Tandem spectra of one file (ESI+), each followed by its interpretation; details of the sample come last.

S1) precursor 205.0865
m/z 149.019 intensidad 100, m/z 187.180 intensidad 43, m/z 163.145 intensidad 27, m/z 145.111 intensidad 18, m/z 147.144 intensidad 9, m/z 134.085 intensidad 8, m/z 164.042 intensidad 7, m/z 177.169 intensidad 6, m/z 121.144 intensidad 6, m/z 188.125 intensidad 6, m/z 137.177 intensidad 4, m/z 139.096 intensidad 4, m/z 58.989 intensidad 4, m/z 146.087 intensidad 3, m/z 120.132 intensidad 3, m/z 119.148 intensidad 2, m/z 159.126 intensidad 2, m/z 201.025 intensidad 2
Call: The ion is C12H13O3+. This scan alone may not settle the call. Much of the strong signal is not assigned to this ion. It comes off at 12.9 min.

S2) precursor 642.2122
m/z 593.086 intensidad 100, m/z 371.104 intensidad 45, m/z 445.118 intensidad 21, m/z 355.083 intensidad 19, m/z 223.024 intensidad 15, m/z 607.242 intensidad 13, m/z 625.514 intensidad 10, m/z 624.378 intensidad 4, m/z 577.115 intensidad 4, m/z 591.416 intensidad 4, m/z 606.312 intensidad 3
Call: Likely siloxane background ion. This scan alone may not settle the call. It comes off at 13.0 min.

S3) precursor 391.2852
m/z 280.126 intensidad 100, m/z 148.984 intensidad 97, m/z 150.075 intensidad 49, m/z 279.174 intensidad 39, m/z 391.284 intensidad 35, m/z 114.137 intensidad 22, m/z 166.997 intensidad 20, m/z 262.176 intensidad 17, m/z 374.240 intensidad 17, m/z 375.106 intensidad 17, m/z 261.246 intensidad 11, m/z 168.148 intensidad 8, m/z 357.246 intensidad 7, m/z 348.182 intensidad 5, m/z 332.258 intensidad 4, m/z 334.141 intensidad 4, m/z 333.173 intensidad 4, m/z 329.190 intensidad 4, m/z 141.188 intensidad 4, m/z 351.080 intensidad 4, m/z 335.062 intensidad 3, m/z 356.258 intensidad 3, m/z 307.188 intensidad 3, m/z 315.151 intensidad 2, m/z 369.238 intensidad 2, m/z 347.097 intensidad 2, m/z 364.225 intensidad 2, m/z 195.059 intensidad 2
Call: Tentative composition C24H39O4+. This scan alone may not settle the call. Much of the strong signal is not assigned to this ion. It comes off at 13.0 min.

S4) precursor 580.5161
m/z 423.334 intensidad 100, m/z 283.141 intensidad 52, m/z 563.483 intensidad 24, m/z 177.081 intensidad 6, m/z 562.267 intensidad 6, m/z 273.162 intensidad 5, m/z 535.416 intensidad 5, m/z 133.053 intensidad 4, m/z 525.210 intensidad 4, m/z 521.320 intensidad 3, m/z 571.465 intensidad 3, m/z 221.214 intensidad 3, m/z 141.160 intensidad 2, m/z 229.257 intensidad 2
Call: Tentative composition C32H70NO7+. Likely class: Organooxygen compounds. This scan alone may not settle the call. It comes off at 13.3 min.
Possible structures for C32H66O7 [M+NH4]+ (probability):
  18% CCCCCCCCCCOCCOCCOCCOCCOCCOCCOCCCCCCCCCC
  4% CCCCCCCCCCCCCCCCCCCCOCCOCCOCCOCCOCCOCCO (in silico)
  78% something else
Fragment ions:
  423.334 C22H47O7+

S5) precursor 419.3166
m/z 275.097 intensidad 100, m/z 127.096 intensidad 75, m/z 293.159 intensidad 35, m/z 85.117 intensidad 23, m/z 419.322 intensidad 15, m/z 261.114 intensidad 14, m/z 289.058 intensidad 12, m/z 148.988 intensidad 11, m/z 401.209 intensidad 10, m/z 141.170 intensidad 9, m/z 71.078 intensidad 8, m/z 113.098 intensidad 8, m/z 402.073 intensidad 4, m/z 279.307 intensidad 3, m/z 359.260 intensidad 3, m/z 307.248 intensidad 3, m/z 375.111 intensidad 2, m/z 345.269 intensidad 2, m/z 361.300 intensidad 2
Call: The ion is C26H43O4+. This scan alone may not settle the call. Much of the strong signal is not assigned to this ion. It comes off at 13.3 min.

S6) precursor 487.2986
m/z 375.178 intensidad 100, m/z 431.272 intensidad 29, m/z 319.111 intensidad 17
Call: The ion is C29H44O4P+. This scan alone may not settle the call. Much of the strong signal is not assigned to this ion. It comes off at 13.3 min.

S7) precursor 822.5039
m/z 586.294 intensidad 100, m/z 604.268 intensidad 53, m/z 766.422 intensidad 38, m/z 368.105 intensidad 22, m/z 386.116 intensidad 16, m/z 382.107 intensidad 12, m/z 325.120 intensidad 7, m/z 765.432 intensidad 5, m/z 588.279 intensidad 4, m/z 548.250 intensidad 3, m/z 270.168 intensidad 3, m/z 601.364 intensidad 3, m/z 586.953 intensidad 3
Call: Likely formula C48H69N3O7 ([M+Na]+, ion C48H69N3NaO7+). This scan alone may not settle the call. It comes off at 13.5 min.
Possible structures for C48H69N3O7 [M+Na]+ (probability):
  5% CC(C)(C)c1cc(Cn2c(=O)n(Cc3cc(C(C)(C)C)c(O)c(C(C)(C)C)c3)c(=O)n(Cc3cc(C(C)(C)C)c(O)c(C(C)(C)CO)c3)c2=O)cc(C(C)(C)C)c1O (in silico)
  3% CC(C)(C)c1cc(Cn2c(=O)n(Cc3cc(C(C)(C)C)c(O)c(C(C)(C)C)c3)c(=O)n(C(O)c3cc(C(C)(C)C)c(O)c(C(C)(C)C)c3)c2=O)cc(C(C)(C)C)c1O (in silico)
  3% CC(C)(C)c1cc(Cn2c(=O)n(Cc3cc(C(C)(C)C)c(O)c(C(C)(C)C)c3)c(=O)n(Cc3cc(C(C)(C)C)c(O)c(C(C)(C)C)c3O)c2=O)cc(C(C)(C)C)c1O (in silico)
  89% something else
Fragment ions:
  586.294 C34H40N3O6+

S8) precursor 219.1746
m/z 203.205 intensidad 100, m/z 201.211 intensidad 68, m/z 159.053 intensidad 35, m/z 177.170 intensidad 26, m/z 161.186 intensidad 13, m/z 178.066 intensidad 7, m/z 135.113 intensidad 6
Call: Tentative composition C15H23O+. It comes off at 13.5 min.

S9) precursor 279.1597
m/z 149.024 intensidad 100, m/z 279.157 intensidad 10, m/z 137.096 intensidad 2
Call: Likely formula C16H22O4 ([M+H]+, ion C16H23O4+). Likely class: Benzene and substituted derivatives. It comes off at 13.7 min.
Possible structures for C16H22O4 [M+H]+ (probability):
  30% Dibutyl phthalate, CCCCOC(=O)c1ccccc1C(=O)OCCCC
  7% Octyl hydrogen phthalate, CCCCCCCCOC(=O)c1ccccc1C(=O)O
  6% Diisobutyl phthalate, CC(C)COC(=O)c1ccccc1C(=O)OCC(C)C
  57% something else
Fragment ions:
  279.157 C16H23O4+ precursor
  149.024 C8H5O3+

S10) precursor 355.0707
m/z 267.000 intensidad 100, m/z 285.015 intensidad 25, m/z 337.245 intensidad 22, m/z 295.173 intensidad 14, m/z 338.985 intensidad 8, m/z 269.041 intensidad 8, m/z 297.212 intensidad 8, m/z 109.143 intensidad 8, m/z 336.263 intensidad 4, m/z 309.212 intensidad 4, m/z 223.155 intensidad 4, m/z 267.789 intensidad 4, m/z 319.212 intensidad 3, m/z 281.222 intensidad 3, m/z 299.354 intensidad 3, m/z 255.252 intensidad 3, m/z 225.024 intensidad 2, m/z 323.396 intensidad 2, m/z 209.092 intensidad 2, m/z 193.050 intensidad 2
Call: Likely siloxane background ion. This scan alone may not settle the call. It comes off at 13.7 min.

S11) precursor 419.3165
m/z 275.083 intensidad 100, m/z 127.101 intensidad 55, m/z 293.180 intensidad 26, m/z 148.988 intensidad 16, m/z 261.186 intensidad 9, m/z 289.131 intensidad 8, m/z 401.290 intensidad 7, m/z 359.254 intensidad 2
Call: The ion is C26H43O4+. This scan alone may not settle the call. Much of the strong signal is not assigned to this ion. It comes off at 13.8 min.

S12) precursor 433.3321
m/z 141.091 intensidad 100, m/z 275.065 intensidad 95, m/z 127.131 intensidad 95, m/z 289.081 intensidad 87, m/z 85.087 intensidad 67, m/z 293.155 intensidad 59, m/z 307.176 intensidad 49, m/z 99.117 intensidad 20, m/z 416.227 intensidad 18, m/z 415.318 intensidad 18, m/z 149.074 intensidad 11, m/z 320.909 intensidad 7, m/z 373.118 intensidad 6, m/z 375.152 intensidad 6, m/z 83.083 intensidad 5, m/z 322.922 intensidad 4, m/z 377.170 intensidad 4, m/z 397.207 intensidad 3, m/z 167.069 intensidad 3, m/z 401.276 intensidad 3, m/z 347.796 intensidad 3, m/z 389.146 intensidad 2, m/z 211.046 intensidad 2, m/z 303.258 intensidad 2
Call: Tentative composition C27H45O4+. Much of the strong signal is not assigned to this ion. It comes off at 13.9 min.

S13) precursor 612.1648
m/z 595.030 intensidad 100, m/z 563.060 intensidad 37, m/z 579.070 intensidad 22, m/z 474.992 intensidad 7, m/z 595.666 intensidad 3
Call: Likely siloxane background ion. This scan alone may not settle the call. It comes off at 13.9 min.

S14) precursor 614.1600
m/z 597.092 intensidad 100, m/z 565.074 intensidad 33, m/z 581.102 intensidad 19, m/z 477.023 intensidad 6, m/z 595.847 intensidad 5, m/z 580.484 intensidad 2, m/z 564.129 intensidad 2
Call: Likely siloxane background ion. This scan alone may not settle the call. It comes off at 14.0 min.

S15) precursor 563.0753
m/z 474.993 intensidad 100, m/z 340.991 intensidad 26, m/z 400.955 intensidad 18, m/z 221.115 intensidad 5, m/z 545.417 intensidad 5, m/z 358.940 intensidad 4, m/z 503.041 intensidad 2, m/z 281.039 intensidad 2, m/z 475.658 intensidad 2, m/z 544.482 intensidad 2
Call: Likely inorganic or metal-containing ion. This scan alone may not settle the call. It comes off at 14.0 min.

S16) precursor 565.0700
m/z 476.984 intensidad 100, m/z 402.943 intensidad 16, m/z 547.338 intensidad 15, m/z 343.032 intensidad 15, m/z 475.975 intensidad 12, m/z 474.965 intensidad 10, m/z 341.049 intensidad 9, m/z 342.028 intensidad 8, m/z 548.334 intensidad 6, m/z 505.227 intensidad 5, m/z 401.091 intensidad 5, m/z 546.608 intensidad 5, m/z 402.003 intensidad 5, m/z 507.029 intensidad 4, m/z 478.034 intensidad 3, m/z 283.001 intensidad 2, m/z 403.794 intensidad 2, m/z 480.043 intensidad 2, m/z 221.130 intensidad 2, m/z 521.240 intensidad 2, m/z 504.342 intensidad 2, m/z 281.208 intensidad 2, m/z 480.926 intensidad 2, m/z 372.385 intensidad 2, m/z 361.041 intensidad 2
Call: Likely siloxane background ion. This scan alone may not settle the call. It comes off at 14.0 min.

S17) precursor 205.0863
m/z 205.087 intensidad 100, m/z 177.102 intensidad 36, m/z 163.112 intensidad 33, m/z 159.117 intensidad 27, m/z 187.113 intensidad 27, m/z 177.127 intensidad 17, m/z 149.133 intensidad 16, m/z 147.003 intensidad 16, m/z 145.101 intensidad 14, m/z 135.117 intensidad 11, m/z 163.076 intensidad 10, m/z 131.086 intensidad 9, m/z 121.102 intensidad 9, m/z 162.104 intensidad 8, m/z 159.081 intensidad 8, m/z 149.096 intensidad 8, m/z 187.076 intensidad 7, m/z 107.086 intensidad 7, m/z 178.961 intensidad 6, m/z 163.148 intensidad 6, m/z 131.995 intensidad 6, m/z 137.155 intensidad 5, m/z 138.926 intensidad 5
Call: The ion is C12H13O3+. This scan alone may not settle the call. It comes off at 14.0 min.

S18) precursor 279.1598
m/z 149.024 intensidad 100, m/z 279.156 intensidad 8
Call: Likely formula C16H22O4 ([M+H]+, ion C16H23O4+). It comes off at 14.1 min.
Possible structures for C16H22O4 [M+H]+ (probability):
  30% Dibutyl phthalate, CCCCOC(=O)c1ccccc1C(=O)OCCCC
  5% Octyl hydrogen phthalate, CCCCCCCCOC(=O)c1ccccc1C(=O)O
  4% Diisobutyl phthalate, CC(C)COC(=O)c1ccccc1C(=O)OCC(C)C
  61% something else
Fragment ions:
  149.024 C8H5O3+

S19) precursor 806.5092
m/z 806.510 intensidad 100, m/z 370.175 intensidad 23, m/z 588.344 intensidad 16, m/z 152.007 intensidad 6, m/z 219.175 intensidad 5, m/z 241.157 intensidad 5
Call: Tentatively CC(C)Cc1cc(Cn2c(=O)n(Cc3cc(CC(C)C)c(O)c(C(C)(C)C)c3)c(=O)n(Cc3cc(CC(C)C)c(O)c(C(C)(C)C)c3)c2=O)cc(C(C)(C)C)c1O or a related isomer (C48H69N3O6, [M+Na]+). Likely class: Benzene and substituted derivatives. It comes off at 14.1 min.
Possible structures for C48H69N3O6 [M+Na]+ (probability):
  30% Irganox 3114, CC(C)(C)c1cc(Cn2c(=O)n(Cc3cc(C(C)(C)C)c(O)c(C(C)(C)C)c3)c(=O)n(Cc3cc(C(C)(C)C)c(O)c(C(C)(C)C)c3)c2=O)cc(C(C)(C)C)c1O
  3% CC(C)Cc1cc(Cn2c(=O)n(Cc3cc(CC(C)C)c(O)c(C(C)(C)C)c3)c(=O)n(Cc3cc(CC(C)C)c(O)c(C(C)(C)C)c3)c2=O)cc(C(C)(C)C)c1O
  67% something else
Fragment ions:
  806.510 C48H69N3NaO6+ precursor
  241.157 C15H22NaO+
  219.175 C15H23O+
  152.007 C3H3N3NaO3+

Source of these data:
Sample origin: Homo sapiens
Mass spectrometer: LTQ Velos ETD
Method: LC-MS/MS lipidomics, positive mode
Clinical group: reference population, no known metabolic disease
Material: cerebrospinal fluid
Dataset: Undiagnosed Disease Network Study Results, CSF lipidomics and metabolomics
